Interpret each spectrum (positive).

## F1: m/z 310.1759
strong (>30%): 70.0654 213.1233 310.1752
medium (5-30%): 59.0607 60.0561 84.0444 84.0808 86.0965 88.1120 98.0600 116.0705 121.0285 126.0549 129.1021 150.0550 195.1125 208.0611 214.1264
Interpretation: Likely Pro-Pro-Pro, O=C(O)C1CCCN1C(=O)C1CCCN1C(=O)C1CCCN1 or a close isomer (C15H23N3O4, [M+H]+). Confidence 0.74. It comes off at 0.4 min.
Possible structures for C15H23N3O4 [M+H]+ (probability): 74% Pro-Pro-Pro, O=C(O)C1CCCN1C(=O)C1CCCN1C(=O)C1CCCN1 | 26% none of these
Peak formulas, by exact mass: 59.0607 C2H7N2+ | 70.0654 C4H8N+ | 84.0444 C4H6NO+ | 84.0808 C5H10N+ | 86.0965 C5H12N+ | 88.1120 C5H14N+ | 98.0600 C5H8NO+ | 116.0705 C5H10NO2+ | 121.0285 C7H5O2+ | 126.0549 C6H8NO2+ | 129.1021 C6H13N2O+ | 150.0550 C8H8NO2+ | 195.1125 C10H15N2O2+ | 208.0611 C10H10NO4+ | 213.1233 C10H17N2O3+ | 310.1752 C15H24N3O4+ precursor

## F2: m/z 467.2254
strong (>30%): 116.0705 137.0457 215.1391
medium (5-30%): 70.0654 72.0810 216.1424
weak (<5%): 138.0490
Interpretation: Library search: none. Formula: undetermined. Fragments with one fitting formula: 116.0705 C5H10NO2+, 72.0810 C4H10N+, 70.0654 C4H8N+. It comes off at 0.4 min.

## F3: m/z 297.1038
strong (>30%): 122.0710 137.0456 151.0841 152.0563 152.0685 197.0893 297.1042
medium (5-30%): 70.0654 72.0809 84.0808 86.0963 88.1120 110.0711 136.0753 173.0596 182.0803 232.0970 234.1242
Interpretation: Best ion formula, uncertain: C11H18N2NaO6+. Confidence 0.70. It comes off at 0.5 min.
Peak formulas, by exact mass: 70.0654 C4H8N+ | 72.0809 C4H10N+ | 84.0808 C5H10N+ | 86.0963 C5H12N+ | 88.1120 C5H14N+ | 136.0753 C8H10NO+ | 137.0456 C4H9O5+ | 151.0841 C6H12N2NaO+ | 152.0563 C4H10NO5+ | 152.0685 C6H11NNaO2+ | 182.0803 C9H12NO3+ | 197.0893 C7H14N2NaO3+ | 297.1042 C11H18N2NaO6+ precursor

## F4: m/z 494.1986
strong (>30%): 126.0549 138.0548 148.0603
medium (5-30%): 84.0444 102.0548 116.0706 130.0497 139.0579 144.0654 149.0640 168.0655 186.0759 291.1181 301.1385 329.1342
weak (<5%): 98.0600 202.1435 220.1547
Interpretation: [M+H]+ of C19H31N3O12; a weak lead is CC(=O)NC1C(O)OC(CO)C(O)C1OC(C)C(=O)NC(C)C(=O)NC(CCC(=O)O)C(=O)O or something close to it. Confidence 0.59. It comes off at 0.5 min.
Possible structures for C19H31N3O12 [M+H]+ (probability): 59% CC(=O)NC1C(O)OC(CO)C(O)C1OC(C)C(=O)NC(C)C(=O)NC(CCC(=O)O)C(=O)O | 41% none of these
Peak formulas, by exact mass: 84.0444 C4H6NO+ | 98.0600 C5H8NO+ | 102.0548 C4H8NO2+ | 116.0706 C5H10NO2+ | 126.0549 C6H8NO2+ | 130.0497 C5H8NO3+ | 138.0548 C7H8NO2+ | 144.0654 C6H10NO3+ | 148.0603 C5H10NO4+ | 168.0655 C8H10NO3+ | 186.0759 C8H12NO4+ | 202.1435 C10H20NO3+ | 220.1547 C10H22NO4+ | 291.1181 C11H19N2O7+ | 301.1385 C13H21N2O6+ | 329.1342 C14H21N2O7+

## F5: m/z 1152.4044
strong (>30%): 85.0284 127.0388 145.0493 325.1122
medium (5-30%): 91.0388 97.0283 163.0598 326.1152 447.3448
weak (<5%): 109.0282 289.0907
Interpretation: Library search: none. Formula: undetermined. Fragments with one fitting formula: 91.0388 C3H7O3+, 85.0284 C4H5O2+. It comes off at 0.5 min.

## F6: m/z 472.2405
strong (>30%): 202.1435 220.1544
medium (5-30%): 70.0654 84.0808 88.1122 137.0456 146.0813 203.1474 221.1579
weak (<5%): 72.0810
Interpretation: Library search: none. Formula: undetermined. Fragments with one fitting formula: 146.0813 C6H12NO3+, 88.1122 C5H14N+, 84.0808 C5H10N+, 70.0654 C4H8N+. It comes off at 0.5 min.

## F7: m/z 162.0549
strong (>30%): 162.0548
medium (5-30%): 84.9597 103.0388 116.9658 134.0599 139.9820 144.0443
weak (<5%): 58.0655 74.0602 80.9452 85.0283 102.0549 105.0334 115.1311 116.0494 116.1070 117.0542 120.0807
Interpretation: Likely formula C9H7NO2 ([M+H]+, ion C9H8NO2+). It comes off at 0.5 min.

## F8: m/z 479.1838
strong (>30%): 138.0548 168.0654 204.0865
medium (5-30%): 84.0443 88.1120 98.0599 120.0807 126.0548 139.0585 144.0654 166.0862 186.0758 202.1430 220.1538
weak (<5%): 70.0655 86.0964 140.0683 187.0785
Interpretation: Likely (NAG)(NAM)-None, CC(=O)NC1C(OC2C(CO)OC(O)C(NC(C)=O)C2OC(C)C(=O)O)OC(CO)C(O)C1O or a close isomer (C19H32N2O13, [M+H-H2O]+). Confidence 0.79. It comes off at 0.5 min.
Possible structures (probability): 47% (NAG)(NAM)-None, CC(=O)NC1C(OC2C(CO)OC(O)C(NC(C)=O)C2OC(C)C(=O)O)OC(CO)C(O)C1O as [M+H-H2O]+ | 7% (NAG)(anNAM)-None, CC(=O)NC1C(OC2C3COC(O3)C(NC(C)=O)C2OC(C)C(=O)O)OC(CO)C(O)C1O as [M+H]+ | 7% beta-MurNAc-(1->4)-GlcpNAc, CC(=O)NC1C(O)OC(CO)C(OC2OC(CO)C(O)C(OC(C)C(=O)O)C2NC(C)=O)C1O as [M+H-H2O]+ | 3% CC(=O)NC1C(OC(=O)C(C)OC2C(O)C(CO)OC(O)C2NC(C)=O)OC(CO)C(O)C1O as [M+H-H2O]+ | 36% none of these
Peak formulas, by exact mass: 70.0655 C4H8N+ | 84.0443 C4H6NO+ | 88.1120 C5H14N+ | 98.0599 C5H8NO+ | 120.0807 C8H10N+ | 126.0548 C6H8NO2+ | 138.0548 C7H8NO2+ | 144.0654 C6H10NO3+ | 166.0862 C9H12NO2+ | 168.0654 C8H10NO3+ | 186.0758 C8H12NO4+ | 202.1430 C10H20NO3+ | 204.0865 C8H14NO5+ | 220.1538 C10H22NO4+

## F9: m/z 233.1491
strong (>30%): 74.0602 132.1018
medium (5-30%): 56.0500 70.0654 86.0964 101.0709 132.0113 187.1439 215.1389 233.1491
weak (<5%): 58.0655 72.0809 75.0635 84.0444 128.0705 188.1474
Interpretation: Likely formula C10H20N2O4 ([M+H]+, ion C10H21N2O4+). Confidence 0.97. It comes off at 0.6 min.
Possible structures for C10H20N2O4 [M+H]+ (probability): 30% Threonylleucine, CC(C)CC(NC(=O)C(N)C(C)O)C(=O)O | 10% Thr-Ile, CCC(C)C(NC(=O)C(N)C(C)O)C(=O)O | 60% none of these
Peak formulas, by exact mass: 56.0500 C3H6N+ | 70.0654 C4H8N+ | 74.0602 C3H8NO+ | 86.0964 C5H12N+ | 101.0709 C4H9N2O+ | 128.0705 C6H10NO2+ | 132.1018 C6H14NO2+ | 187.1439 C9H19N2O2+ | 215.1389 C10H19N2O3+ | 233.1491 C10H21N2O4+ precursor

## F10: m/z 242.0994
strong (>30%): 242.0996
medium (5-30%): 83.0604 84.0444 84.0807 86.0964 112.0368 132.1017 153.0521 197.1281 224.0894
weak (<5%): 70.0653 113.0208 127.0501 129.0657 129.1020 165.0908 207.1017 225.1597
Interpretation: [M+Na]+ of C9H17NO5; best candidate, uncertain: pantothenic acid, CC(C)(CO)C(O)C(=O)NCCC(=O)O. Confidence 0.58. It comes off at 0.6 min.
Possible structures for C9H17NO5 [M+Na]+ (probability): 58% pantothenic acid, CC(C)(CO)C(O)C(=O)NCCC(=O)O | 42% none of these
Peak formulas, by exact mass: 70.0653 C4H8N+ | 84.0444 C4H6NO+ | 84.0807 C5H10N+ | 86.0964 C5H12N+ | 112.0368 C3H7NNaO2+ | 113.0208 C3H6NaO3+ | 132.1017 C6H14NO2+ | 153.0521 C6H10NaO3+ | 224.0894 C9H15NNaO4+ | 242.0996 C9H17NNaO5+ precursor

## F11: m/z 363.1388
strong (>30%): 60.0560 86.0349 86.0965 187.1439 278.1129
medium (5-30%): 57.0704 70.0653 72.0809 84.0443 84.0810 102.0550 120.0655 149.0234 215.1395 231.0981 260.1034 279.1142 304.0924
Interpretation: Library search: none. Tentative formulas, best first: C14H23N2O9+, score 0.33. Fragments with one fitting formula: 120.0655 C4H10NO3+, 102.0550 C4H8NO2+, 86.0965 C5H12N+, 84.0810 C5H10N+, 84.0443 C4H6NO+, 72.0809 C4H10N+, 70.0653 C4H8N+, 57.0704 C4H9+. It comes off at 0.6 min.

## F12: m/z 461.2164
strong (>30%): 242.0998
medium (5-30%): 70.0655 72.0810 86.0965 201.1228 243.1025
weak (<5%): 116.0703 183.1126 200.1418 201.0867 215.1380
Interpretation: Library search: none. Formula: undetermined. Fragments with one fitting formula: 86.0965 C5H12N+, 72.0810 C4H10N+, 70.0655 C4H8N+. It comes off at 0.6 min.

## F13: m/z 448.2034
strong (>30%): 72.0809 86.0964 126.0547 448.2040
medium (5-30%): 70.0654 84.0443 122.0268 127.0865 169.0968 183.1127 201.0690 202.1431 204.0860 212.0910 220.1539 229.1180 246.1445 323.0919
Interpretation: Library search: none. Formula: undetermined. Fragments with one fitting formula: 86.0964 C5H12N+, 84.0443 C4H6NO+, 72.0809 C4H10N+, 70.0654 C4H8N+. It comes off at 0.6 min.

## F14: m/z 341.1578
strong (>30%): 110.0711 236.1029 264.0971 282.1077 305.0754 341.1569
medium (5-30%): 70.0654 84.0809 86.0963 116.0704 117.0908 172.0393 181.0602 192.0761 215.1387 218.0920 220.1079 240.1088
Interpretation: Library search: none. Formula: undetermined. Fragments with one fitting formula: 116.0704 C5H10NO2+, 86.0963 C5H12N+, 84.0809 C5H10N+, 70.0654 C4H8N+. It comes off at 0.6 min.

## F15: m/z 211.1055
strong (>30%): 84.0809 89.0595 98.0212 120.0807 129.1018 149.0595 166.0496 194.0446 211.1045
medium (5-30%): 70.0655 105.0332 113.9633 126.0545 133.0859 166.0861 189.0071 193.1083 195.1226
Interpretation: Likely formula C8H16N2O3 ([M+Na]+, ion C8H16N2NaO3+). Confidence 0.89. It comes off at 0.6 min.
Peak formulas, by exact mass: 70.0655 C4H8N+ | 84.0809 C5H10N+ | 89.0595 C4H9O2+ | 98.0212 C2H5NNaO2+ | 105.0332 C7H5O+ | 120.0807 C8H10N+ | 126.0545 C6H8NO2+ | 129.1018 C6H13N2O+ | 133.0859 C6H13O3+ | 211.1045 C8H16N2NaO3+ precursor

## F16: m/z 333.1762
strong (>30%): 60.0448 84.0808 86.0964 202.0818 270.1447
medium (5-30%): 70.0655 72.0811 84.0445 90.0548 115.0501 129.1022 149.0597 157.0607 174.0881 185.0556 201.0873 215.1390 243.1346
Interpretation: [M+H]+ of C13H24N4O6; a weak lead is Leu-Asn-Ser, CC(C)CC(N)C(=O)NC(CC(N)=O)C(=O)NC(CO)C(=O)O or something close to it. Confidence 0.51. It comes off at 0.6 min.
Peak formulas, by exact mass: 60.0448 C2H6NO+ | 70.0655 C4H8N+ | 72.0811 C4H10N+ | 84.0445 C4H6NO+ | 84.0808 C5H10N+ | 86.0964 C5H12N+ | 90.0548 C3H8NO2+ | 115.0501 C4H7N2O2+ | 129.1022 C6H13N2O+ | 149.0597 C9H9O2+ | 157.0607 C6H9N2O3+ | 174.0881 C6H12N3O3+ | 185.0556 C7H9N2O4+ | 201.0873 C8H13N2O4+ | 202.0818 C7H12N3O4+ | 215.1390 C10H19N2O3+ | 243.1346 C11H19N2O4+ | 270.1447 C12H20N3O4+

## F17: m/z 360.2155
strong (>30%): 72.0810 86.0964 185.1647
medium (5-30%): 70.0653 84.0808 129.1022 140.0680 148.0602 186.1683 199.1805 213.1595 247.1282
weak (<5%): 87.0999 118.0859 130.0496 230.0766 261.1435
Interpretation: [M+H]+ of C16H29N3O6; a weak lead is Leu-Val-Glu, CC(C)CC(N)C(=O)NC(C(=O)NC(CCC(=O)O)C(=O)O)C(C)C or something close to it. Confidence 0.51. It comes off at 0.6 min.
Possible structures for C16H29N3O6 [M+H]+ (probability): 8% Leu-Val-Glu, CC(C)CC(N)C(=O)NC(C(=O)NC(CCC(=O)O)C(=O)O)C(C)C | 6% Val-Leu-Glu, CC(C)CC(NC(=O)C(N)C(C)C)C(=O)NC(CCC(=O)O)C(=O)O | 86% none of these
Peak formulas, by exact mass: 70.0653 C4H8N+ | 72.0810 C4H10N+ | 84.0808 C5H10N+ | 86.0964 C5H12N+ | 129.1022 C6H13N2O+ | 148.0602 C5H10NO4+ | 185.1647 C10H21N2O+ | 199.1805 C11H23N2O+ | 213.1595 C11H21N2O2+ | 247.1282 C10H19N2O5+

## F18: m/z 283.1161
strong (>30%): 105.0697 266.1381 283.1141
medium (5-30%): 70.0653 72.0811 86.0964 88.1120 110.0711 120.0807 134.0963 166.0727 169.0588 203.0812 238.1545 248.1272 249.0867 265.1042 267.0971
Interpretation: Best ion formula, uncertain: C12H20NaO6+. Another ion of the same compound would help confirm this. Much of the strong signal is not assigned to this ion. It comes off at 0.7 min.

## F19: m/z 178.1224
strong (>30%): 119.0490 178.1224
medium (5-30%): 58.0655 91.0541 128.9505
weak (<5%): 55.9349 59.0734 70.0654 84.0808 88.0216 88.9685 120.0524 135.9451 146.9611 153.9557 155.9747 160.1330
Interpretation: Likely trimethyl(phenacyl)azanium, C[N+](C)(C)CC(=O)c1ccccc1 (C11H16NO, [M]+). Confidence 0.75. It comes off at 0.7 min.
Possible structures for C11H16NO [M]+ (probability): 75% trimethyl(phenacyl)azanium, C[N+](C)(C)CC(=O)c1ccccc1 | 25% none of these
Peak formulas, by exact mass: 58.0655 C3H8N+ dimethyliminium | 91.0541 C7H7+ | 119.0490 C8H7O+ (piece *CC(=O)c1ccccc1) | 178.1224 C11H16NO+ precursor

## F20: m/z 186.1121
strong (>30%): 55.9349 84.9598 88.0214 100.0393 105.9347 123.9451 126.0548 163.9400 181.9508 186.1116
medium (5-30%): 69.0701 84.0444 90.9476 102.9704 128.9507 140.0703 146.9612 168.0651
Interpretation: Best ion formula, uncertain: C9H16NO3+. Much of the strong signal is not assigned to this ion. It comes off at 0.7 min.

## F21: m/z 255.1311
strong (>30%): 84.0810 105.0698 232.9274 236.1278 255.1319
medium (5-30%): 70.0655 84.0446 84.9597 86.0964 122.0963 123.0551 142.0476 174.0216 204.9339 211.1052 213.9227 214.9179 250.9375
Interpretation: Likely formula C10H20N2O4 ([M+Na]+, ion C10H20N2NaO4+). A better scan would help confirm this. Confidence 0.90. It comes off at 0.7 min.
Possible structures for C10H20N2O4 [M+Na]+ (probability): 18% Thr-Ile, CCC(C)C(NC(=O)C(N)C(C)O)C(=O)O | 9% Threonylleucine, CC(C)CC(NC(=O)C(N)C(C)O)C(=O)O | 3% Ile-Thr, CCC(C)C(N)C(=O)NC(C(=O)O)C(C)O | 70% none of these
Peak formulas, by exact mass: 70.0655 C4H8N+ | 84.0446 C4H6NO+ | 84.0810 C5H10N+ | 86.0964 C5H12N+ | 105.0698 C8H9+ | 122.0963 C8H12N+ | 123.0551 C6H7N2O+ | 142.0476 C4H9NNaO3+ | 211.1052 C8H16N2NaO3+ | 255.1319 C10H20N2NaO4+ precursor

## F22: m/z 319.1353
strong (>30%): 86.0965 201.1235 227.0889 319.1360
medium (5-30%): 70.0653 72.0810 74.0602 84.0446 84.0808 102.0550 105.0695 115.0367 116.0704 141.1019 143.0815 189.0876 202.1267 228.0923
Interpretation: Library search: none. Formula: undetermined. Fragments with one fitting formula: 116.0704 C5H10NO2+, 105.0695 C8H9+, 102.0550 C4H8NO2+, 86.0965 C5H12N+, 84.0808 C5H10N+, 84.0446 C4H6NO+, 74.0602 C3H8NO+, 72.0810 C4H10N+, 70.0653 C4H8N+. It comes off at 0.7 min.

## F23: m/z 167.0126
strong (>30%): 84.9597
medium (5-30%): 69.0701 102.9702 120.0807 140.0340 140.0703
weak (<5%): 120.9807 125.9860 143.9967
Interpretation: Probably not a sample metabolite as such: calcium adduct ion, CaC5H7N2O2+. Confidence 0.86. It comes off at 0.7 min.

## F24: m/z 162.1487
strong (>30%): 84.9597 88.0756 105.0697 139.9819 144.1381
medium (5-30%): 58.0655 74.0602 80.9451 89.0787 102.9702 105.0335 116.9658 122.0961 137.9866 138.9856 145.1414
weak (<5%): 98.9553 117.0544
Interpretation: Likely formula C8H19NO2 ([M+H]+, ion C8H20NO2+). Much of the strong signal is not assigned to this ion. It comes off at 0.7 min.

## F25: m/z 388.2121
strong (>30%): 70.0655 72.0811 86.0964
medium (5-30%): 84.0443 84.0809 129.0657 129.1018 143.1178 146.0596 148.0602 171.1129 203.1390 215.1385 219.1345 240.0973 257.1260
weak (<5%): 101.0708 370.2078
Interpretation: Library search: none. Formula: undetermined. Fragments with one fitting formula: 86.0964 C5H12N+, 84.0809 C5H10N+, 84.0443 C4H6NO+, 72.0811 C4H10N+, 70.0655 C4H8N+. It comes off at 0.7 min.

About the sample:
Organism: Mus musculus
MS platform: Q Exactive
Preparation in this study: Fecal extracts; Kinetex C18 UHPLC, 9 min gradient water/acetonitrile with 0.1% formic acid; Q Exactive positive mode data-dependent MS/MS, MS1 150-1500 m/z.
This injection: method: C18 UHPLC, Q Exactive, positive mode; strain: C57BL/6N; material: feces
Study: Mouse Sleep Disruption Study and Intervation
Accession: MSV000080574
